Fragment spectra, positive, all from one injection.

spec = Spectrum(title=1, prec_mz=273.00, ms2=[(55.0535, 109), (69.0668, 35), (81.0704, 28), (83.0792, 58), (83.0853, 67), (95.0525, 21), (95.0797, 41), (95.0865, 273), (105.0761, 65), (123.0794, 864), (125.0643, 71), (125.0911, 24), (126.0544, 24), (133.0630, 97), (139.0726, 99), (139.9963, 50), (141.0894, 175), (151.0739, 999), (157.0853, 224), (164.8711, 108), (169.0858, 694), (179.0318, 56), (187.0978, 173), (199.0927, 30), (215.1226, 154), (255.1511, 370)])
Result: Reads as inorganic or metal-containing ion. This scan alone may not settle the call. Estimated probability 0.78. Eluted at 536 s.

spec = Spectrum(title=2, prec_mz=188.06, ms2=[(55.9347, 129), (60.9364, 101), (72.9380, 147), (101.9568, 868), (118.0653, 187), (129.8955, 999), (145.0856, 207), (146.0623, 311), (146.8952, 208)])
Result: Reads as inorganic or metal-containing ion. Estimated probability 0.80. Eluted at 534 s.

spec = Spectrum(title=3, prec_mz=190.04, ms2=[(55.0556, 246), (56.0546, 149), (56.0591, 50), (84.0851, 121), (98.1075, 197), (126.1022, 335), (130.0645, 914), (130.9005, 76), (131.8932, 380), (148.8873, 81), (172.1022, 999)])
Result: Reads as inorganic or metal-containing ion. This scan alone may not settle the call. Estimated probability 0.78. Eluted at 534 s.

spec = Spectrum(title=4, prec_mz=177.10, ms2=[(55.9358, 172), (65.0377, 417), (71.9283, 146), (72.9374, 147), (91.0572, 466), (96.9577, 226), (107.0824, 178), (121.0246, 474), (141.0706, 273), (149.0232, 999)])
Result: Reads as inorganic or metal-containing ion. This scan alone may not settle the call. Estimated probability 0.78. Eluted at 535 s.

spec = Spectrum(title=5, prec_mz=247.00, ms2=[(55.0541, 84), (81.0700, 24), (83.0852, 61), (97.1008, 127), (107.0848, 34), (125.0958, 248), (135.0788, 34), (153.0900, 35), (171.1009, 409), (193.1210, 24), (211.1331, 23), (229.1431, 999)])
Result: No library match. Formula: undetermined. Low-mass fragments fit 55.0541 C4H7+. Eluted at 536 s.

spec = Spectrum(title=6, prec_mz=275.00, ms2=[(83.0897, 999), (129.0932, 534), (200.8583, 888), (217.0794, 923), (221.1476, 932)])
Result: Reads as inorganic or metal-containing ion. This scan alone may not settle the call. Estimated probability 0.78. The spectrum may be mixed. Eluted at 536 s.

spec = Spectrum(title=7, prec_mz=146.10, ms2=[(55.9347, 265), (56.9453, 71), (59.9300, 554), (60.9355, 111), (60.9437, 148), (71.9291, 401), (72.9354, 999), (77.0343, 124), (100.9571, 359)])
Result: Reads as inorganic or metal-containing ion. Estimated probability 0.80. Eluted at 535 s.

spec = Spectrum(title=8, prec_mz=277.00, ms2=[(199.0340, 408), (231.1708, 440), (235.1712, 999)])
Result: Reads as inorganic or metal-containing ion. This scan alone may not settle the call. Estimated probability 0.78. Eluted at 535 s.

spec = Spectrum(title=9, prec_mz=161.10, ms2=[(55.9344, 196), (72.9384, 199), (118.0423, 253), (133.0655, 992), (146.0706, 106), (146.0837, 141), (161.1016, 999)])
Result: Reads as inorganic or metal-containing ion. This scan alone may not settle the call. Estimated probability 0.78. Eluted at 535 s.

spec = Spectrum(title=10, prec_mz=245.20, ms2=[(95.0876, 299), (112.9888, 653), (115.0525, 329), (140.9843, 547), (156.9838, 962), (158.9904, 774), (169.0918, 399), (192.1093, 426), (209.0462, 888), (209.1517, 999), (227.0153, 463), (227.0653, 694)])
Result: Reads as inorganic or metal-containing ion. This scan alone may not settle the call. Estimated probability 0.78. Eluted at 536 s.

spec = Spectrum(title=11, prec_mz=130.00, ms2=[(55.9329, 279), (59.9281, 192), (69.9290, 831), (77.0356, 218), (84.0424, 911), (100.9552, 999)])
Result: Reads as inorganic or metal-containing ion. This scan alone may not settle the call. Estimated probability 0.78. Eluted at 535 s.

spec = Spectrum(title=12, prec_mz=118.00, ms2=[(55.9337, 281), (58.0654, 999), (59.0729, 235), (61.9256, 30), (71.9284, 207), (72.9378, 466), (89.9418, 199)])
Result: Reads as inorganic or metal-containing ion. Estimated probability 0.80. Eluted at 535 s.

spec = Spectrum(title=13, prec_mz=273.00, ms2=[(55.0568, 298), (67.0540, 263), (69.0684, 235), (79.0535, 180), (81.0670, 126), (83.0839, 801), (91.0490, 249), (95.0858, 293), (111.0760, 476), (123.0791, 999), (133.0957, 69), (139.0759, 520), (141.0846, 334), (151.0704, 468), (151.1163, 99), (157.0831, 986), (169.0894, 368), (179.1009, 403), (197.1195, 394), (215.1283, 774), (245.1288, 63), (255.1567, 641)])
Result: Reads as inorganic or metal-containing ion. This scan alone may not settle the call. Estimated probability 0.78. Eluted at 533 s.

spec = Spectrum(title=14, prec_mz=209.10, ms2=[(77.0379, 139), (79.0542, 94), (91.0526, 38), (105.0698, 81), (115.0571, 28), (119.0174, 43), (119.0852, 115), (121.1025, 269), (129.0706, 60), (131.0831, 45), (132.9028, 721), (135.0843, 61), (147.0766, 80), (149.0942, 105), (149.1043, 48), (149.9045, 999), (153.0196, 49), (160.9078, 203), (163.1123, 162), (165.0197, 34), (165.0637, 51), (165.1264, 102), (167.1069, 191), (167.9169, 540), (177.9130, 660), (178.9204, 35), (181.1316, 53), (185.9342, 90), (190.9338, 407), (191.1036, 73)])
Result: Reads as inorganic or metal-containing ion. Estimated probability 0.80. Eluted at 536 s.

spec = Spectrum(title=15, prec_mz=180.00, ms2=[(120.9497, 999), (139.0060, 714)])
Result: Reads as inorganic or metal-containing ion. This scan alone may not settle the call. Estimated probability 0.78. Eluted at 535 s.

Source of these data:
Species: Mus musculus
Acquired on: ABI Sciex 5600 TripleTOF
Study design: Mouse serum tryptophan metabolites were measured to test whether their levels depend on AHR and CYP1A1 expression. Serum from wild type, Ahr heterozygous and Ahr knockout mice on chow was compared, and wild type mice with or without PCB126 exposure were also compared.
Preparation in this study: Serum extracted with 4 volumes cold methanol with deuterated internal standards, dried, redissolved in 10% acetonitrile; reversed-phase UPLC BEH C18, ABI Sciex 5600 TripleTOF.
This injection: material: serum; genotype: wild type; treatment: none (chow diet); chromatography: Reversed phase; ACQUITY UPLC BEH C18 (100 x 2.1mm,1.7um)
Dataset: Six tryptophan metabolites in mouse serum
